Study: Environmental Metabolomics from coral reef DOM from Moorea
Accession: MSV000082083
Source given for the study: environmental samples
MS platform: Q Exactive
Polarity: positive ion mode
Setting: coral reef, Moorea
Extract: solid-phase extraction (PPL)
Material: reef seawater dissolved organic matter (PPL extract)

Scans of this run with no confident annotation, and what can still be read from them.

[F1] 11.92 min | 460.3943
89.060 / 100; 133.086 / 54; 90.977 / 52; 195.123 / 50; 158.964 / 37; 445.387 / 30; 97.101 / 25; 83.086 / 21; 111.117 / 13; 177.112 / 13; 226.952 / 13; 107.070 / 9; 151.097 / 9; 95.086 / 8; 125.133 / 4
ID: By mass alone: 151.097 C6H15O4+, 133.086 C6H13O3+, 111.117 C8H15+, 107.070 C4H11O3+, 97.101 C7H13+, 95.086 C7H11+, 89.060 C4H9O2+, 83.086 C6H11+. Commonly read as 133.086 (polyethylene glycol unit), 89.060 (polyethylene glycol unit), though other structures fit.

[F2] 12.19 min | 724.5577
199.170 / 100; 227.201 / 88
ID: No confident match or formula.

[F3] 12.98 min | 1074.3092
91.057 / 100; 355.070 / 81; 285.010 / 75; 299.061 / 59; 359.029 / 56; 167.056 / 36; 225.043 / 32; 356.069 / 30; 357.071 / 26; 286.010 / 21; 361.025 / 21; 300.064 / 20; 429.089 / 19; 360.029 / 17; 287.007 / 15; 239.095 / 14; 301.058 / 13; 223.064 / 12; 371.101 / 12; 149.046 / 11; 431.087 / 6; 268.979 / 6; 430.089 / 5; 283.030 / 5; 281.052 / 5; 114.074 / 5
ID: Reads as siloxane background ion.

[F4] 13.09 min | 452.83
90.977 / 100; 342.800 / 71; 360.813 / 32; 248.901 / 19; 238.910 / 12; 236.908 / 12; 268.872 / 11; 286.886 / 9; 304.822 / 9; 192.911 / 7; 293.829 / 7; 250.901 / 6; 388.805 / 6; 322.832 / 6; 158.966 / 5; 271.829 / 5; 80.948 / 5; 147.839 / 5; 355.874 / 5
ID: Reads as inorganic or metal-containing ion.
